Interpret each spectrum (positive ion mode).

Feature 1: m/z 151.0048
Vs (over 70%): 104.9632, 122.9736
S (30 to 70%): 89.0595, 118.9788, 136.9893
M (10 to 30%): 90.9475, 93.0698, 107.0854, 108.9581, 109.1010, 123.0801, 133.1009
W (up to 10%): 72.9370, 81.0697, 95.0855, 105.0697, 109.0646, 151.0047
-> Reads as inorganic or metal-containing ion. RT = 15.2 min

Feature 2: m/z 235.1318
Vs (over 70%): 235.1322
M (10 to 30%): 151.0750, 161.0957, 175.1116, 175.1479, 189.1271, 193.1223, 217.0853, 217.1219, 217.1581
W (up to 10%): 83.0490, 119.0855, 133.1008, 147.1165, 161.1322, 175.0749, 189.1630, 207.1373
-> Neutral losses: H2O to 217.1219, C2H2O to 193.1223, CH2O2 to 189.1271, C2H4O2 to 175.1116. Small ions: 161.1322 C12H17+, 147.1165 C11H15+, 133.1008 C10H13+, 119.0855 C9H11+, 83.0490 C5H7O+. RT = 15.5 min

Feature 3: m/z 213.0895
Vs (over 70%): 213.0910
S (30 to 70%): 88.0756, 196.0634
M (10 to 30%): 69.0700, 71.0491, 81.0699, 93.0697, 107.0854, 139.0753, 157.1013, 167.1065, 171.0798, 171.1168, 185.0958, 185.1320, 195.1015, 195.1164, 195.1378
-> Neutral losses: NH3 to 196.0634, CO to 185.0958, C2H2O to 171.0798. Small ions: 157.1013 C12H13+, 139.0753 C8H11O2+, 107.0854 C8H11+, 93.0697 C7H9+, 88.0756 C4H10NO+, 81.0699 C6H9+, 71.0491 C4H7O+, 69.0700 C5H9+. RT = 15.3 min

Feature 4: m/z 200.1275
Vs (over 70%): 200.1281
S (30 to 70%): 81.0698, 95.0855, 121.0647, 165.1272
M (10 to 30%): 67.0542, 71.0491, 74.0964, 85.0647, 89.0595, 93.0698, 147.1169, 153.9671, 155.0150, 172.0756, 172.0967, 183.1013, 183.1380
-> Tentative composition C10H18NO3+. RT = 15.3 min.
Annotated peaks: m/z 67.0542 C5H7+ (C5H11NO3 lost); m/z 71.0491 C4H7O+ (C6H11NO2 lost); m/z 81.0698 C6H9+ (C4H9NO3 lost); m/z 85.0647 C5H9O+ (C5H9NO2 lost); m/z 89.0595 C4H9O2+ (C6H9NO lost); m/z 93.0698 C7H9+ (C3H9NO3 lost); m/z 95.0855 C7H11+ (C3H7NO3 lost); m/z 121.0647 C8H9O+ (C2H9NO2 lost); m/z 172.0967 C8H14NO3+ (C2H4 lost); m/z 183.1013 C10H15O3+ (NH3 lost); m/z 200.1281 C10H18NO3+ (precursor)

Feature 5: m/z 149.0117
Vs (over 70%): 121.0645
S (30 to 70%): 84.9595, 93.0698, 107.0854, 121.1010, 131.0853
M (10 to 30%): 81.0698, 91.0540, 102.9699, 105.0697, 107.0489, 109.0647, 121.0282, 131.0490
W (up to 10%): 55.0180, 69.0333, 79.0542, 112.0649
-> Neutral losses: C2H6O to 102.9699. Small ions: 69.0333 C4H5O+, 55.0180 C3H3O+. RT = 15.5 min

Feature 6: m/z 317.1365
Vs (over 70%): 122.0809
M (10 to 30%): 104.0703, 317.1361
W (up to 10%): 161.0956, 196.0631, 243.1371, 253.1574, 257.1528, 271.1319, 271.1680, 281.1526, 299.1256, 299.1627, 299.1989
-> Tentative composition C16H22NaO5+. Another ion of the same compound would help confirm this. Much of the strong signal is not assigned to this ion. RT = 15.5 min

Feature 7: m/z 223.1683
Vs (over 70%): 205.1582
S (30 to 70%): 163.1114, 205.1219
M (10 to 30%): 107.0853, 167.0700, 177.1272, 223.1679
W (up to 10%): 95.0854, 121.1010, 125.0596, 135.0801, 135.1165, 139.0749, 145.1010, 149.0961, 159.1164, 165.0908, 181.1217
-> C14H23O2+; most likely C14H22O2 as [M+H]+. No structure assigned. RT = 15.3 min.
Annotated peaks: m/z 95.0854 C7H11+ (C7H12O2 lost); m/z 107.0853 C8H11+ (C6H12O2 lost); m/z 121.1010 C9H13+ (C5H10O2 lost); m/z 125.0596 C7H9O2+ (C7H14 lost); m/z 135.0801 C9H11O+ (C5H12O lost); m/z 135.1165 C10H15+ (C4H8O2 lost); m/z 139.0749 C8H11O2+ (C6H12 lost); m/z 145.1010 C11H13+ (C3H10O2 lost); m/z 149.0961 C10H13O+ (C4H10O lost); m/z 159.1164 C12H15+ (C2H8O2 lost); m/z 163.1114 C11H15O+ (C3H8O lost); m/z 165.0908 C10H13O2+ (C4H10 lost); m/z 177.1272 C12H17O+ (C2H6O lost); m/z 181.1217 C11H17O2+ (C3H6 lost); m/z 205.1582 C14H21O+ (H2O lost); m/z 223.1679 C14H23O2+ (precursor)

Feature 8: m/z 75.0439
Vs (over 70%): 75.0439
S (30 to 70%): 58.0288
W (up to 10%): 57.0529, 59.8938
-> C3H7O2+; most likely C3H6O2 as [M+H]+. No structure assigned. RT = 15.5 min

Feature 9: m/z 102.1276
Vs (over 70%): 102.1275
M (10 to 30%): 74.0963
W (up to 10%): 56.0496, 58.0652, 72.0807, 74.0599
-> [M+H]+ of C6H15N, probably Triethylamine, CCN(CC)CC. RT = 15.5 min.
Candidates for C6H15N [M+H]+, with the chance of each: Triethylamine, CCN(CC)CC 0.77; something else 0.23
Annotated peaks: m/z 58.0652 C3H8N+ (C3H8 lost); m/z 72.0807 C4H10N+ (C2H6 lost); m/z 74.0963 C4H12N+ (C2H4 lost); m/z 102.1275 C6H16N+ (precursor)

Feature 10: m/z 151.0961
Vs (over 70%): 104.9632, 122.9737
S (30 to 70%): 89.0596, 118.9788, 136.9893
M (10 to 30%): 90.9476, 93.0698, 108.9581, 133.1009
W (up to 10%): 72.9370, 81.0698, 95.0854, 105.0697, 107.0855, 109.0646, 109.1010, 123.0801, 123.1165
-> C6H15O4+; most likely C6H14O4 as [M+H]+. No structure assigned. Much of the strong signal is not assigned to this ion. RT = 15.3 min

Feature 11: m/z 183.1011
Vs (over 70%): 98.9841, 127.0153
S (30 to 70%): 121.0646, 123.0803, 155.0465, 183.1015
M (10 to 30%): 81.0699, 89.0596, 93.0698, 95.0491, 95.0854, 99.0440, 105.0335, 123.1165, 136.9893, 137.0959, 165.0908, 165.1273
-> C10H15O3+; most likely C10H14O3 as [M+H]+. No structure assigned. RT = 15.6 min

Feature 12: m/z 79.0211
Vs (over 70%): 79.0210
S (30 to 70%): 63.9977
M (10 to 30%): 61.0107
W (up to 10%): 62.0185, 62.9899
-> Best structure, with high confidence: Dimethyl sulfoxide, C[S+](C)[O-] (C2H6OS, [M+H]+). RT = 15.6 min.
Candidates for C2H6OS [M+H]+, with the chance of each: Dimethyl sulfoxide, C[S+](C)[O-] 0.90; something else 0.10
Annotated peaks: m/z 61.0107 C2H5S+ (H2O lost); m/z 79.0210 C2H7OS+ (precursor)

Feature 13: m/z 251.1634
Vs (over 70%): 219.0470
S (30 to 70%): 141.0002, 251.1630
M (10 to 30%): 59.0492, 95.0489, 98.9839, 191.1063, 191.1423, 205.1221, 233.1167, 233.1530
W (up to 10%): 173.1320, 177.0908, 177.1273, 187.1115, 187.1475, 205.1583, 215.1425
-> C15H23O3+; most likely C15H22O3 as [M+H]+. No structure assigned. RT = 15.6 min

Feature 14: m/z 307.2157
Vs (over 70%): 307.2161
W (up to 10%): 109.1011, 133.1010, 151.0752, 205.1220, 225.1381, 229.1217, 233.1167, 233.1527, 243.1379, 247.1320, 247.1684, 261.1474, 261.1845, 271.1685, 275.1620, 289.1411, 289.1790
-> Small ions: 133.1010 C10H13+, 109.1011 C8H13+. RT = 15.5 min

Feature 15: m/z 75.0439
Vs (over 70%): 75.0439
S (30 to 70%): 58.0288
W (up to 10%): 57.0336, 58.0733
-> C3H7O2+; most likely C3H6O2 as [M+H]+. No structure assigned. RT = 15.2 min

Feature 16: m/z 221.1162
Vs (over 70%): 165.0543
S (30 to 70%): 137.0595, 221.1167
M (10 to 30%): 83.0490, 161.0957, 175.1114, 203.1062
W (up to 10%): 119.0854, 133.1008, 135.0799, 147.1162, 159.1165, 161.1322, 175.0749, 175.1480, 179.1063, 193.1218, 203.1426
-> C13H17O3+; most likely C13H16O3 as [M+H]+. No structure assigned. RT = 15.3 min.
Annotated peaks: m/z 83.0490 C5H7O+ (C8H10O2 lost); m/z 119.0854 C9H11+ (C4H6O3 lost); m/z 133.1008 C10H13+ (C3H4O3 lost); m/z 135.0799 C9H11O+ (C4H6O2 lost); m/z 137.0595 C8H9O2+ (C5H8O lost); m/z 147.1162 C11H15+ (C2H2O3 lost); m/z 159.1165 C12H15+ (CH2O3 lost); m/z 161.0957 C11H13O+ (C2H4O2 lost); m/z 165.0543 C9H9O3+ (C4H8 lost); m/z 175.0749 C11H11O2+ (C2H6O lost); m/z 175.1114 C12H15O+ (CH2O2 lost); m/z 179.1063 C11H15O2+ (C2H2O lost); m/z 193.1218 C12H17O2+ (CO lost); m/z 203.1062 C13H15O2+ (H2O lost); m/z 221.1167 C13H17O3+ (precursor)

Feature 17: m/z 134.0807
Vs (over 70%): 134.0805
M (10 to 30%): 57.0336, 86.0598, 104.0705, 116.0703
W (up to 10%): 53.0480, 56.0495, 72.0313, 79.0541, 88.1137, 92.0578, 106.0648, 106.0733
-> Ranked ion formulas (unconfirmed): C5H12NO3+ 0.96. If right, neutral C5H11NO3, [M+H]+. Assuming C5H12NO3+: peaks explained: 116.0703 C5H10NO2+, 104.0705 C4H10NO2+, 86.0598 C4H8NO+, 57.0336 C3H5O+, 56.0495 C3H6N+. Neutral losses: H2O to 116.0703, CH2O to 104.0705. RT = 15.5 min

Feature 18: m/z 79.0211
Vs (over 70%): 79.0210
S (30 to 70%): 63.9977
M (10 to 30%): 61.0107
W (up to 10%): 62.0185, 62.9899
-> Best structure, with high confidence: Dimethyl sulfoxide, C[S+](C)[O-] (C2H6OS, [M+H]+). RT = 15.4 min.
Candidates for C2H6OS [M+H]+, with the chance of each: Dimethyl sulfoxide, C[S+](C)[O-] 0.90; something else 0.10
Annotated peaks: m/z 61.0107 C2H5S+ (H2O lost); m/z 79.0210 C2H7OS+ (precursor)

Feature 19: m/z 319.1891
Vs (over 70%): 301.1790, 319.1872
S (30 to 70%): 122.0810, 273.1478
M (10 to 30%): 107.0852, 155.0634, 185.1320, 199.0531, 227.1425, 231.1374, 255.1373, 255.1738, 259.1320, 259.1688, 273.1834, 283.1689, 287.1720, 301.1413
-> Neutral losses: H2O to 301.1790, CH2O2 to 273.1834, C2H6O to 273.1478, C2H4O2 to 259.1688. Small ions: 107.0852 C8H11+. RT = 15.6 min

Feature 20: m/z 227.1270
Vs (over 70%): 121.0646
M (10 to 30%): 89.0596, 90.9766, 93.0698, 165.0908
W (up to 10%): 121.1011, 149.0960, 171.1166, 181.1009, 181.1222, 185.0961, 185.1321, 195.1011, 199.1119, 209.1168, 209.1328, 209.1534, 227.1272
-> [M+H]+ of C12H18O4; best candidate, uncertain: 2-[2-(2-phenoxyethoxy)ethoxy]ethanol, OCCOCCOCCOc1ccccc1. RT = 15.6 min.
Candidates for C12H18O4 [M+H]+, with the chance of each: 2-[2-(2-phenoxyethoxy)ethoxy]ethanol, OCCOCCOCCOc1ccccc1 0.58; 2-[1-(2-phenoxyethoxy)ethoxy]ethanol, CC(OCCO)OCCOc1ccccc1 0.05; something else 0.37
Annotated peaks: m/z 89.0596 C4H9O2+ (C8H10O2 lost); m/z 93.0698 C7H9+ (C5H10O4 lost); m/z 121.0646 C8H9O+ (C4H10O3 lost); m/z 121.1011 C9H13+ (C3H6O4 lost); m/z 149.0960 C10H13O+ (C2H6O3 lost); m/z 165.0908 C10H13O2+ (C2H6O2 lost); m/z 181.1222 C11H17O2+ (CH2O2 lost); m/z 195.1011 C11H15O3+ (CH4O lost); m/z 209.1168 C12H17O3+ (H2O lost); m/z 227.1272 C12H19O4+ (precursor)

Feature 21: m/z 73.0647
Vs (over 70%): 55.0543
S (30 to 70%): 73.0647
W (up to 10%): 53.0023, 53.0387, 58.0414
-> C4H9O+; most likely C4H8O as [M+H]+. No structure assigned. Class: Organooxygen compounds. RT = 15.5 min.
Candidates for C4H8O [M+H]+, with the chance of each: Butanone, CCC(C)=O 0.47; 2-methylpropanal, CC(C)C=O 0.11; something else 0.42
Annotated peaks: m/z 55.0543 C4H7+ (H2O lost); m/z 73.0647 C4H9O+ (precursor)

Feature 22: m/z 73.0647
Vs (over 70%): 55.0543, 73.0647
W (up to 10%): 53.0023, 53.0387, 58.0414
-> C4H9O+; most likely C4H8O as [M+H]+. No structure assigned. RT = 15.3 min.
Candidates for C4H8O [M+H]+, with the chance of each: Butanone, CCC(C)=O 0.47; 2-methylpropanal, CC(C)C=O 0.11; something else 0.42
Annotated peaks: m/z 55.0543 C4H7+ (H2O lost); m/z 73.0647 C4H9O+ (precursor)

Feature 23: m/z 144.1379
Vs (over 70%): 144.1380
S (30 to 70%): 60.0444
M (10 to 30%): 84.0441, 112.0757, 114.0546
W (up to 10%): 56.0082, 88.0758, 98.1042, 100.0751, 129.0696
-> C8H18NO+; most likely C8H17NO as [M+H]+. No structure assigned. RT = 15.4 min

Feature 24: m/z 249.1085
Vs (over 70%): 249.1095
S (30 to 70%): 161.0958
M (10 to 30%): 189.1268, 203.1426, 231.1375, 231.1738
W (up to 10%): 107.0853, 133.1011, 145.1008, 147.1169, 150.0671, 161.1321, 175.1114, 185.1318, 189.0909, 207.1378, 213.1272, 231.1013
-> Tentative composition C12H18NaO4+. RT = 15.5 min.
Annotated peaks: m/z 107.0853 C8H11+ (C4H7NaO4 lost); m/z 133.1011 C10H13+ (C2H5NaO4 lost); m/z 145.1008 C11H13+ (CH5NaO4 lost); m/z 147.1169 C11H15+ (CH3NaO4 lost); m/z 150.0671 C9H10O2+•; m/z 161.0958 C11H13O+ (CH5NaO3 lost); m/z 175.1114 C12H15O+ (H3NaO3 lost); m/z 189.0909 C12H13O2+ (H5NaO2 lost); m/z 249.1095 C12H18NaO4+ (precursor)

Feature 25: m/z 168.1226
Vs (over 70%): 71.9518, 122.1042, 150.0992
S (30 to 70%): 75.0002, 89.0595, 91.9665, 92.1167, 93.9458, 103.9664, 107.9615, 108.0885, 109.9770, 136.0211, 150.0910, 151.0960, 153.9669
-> Tentative composition C6H18NO4+. Another ion of the same compound would help confirm this. RT = 15.5 min

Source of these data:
Acquired on: Q Exactive HF
Sample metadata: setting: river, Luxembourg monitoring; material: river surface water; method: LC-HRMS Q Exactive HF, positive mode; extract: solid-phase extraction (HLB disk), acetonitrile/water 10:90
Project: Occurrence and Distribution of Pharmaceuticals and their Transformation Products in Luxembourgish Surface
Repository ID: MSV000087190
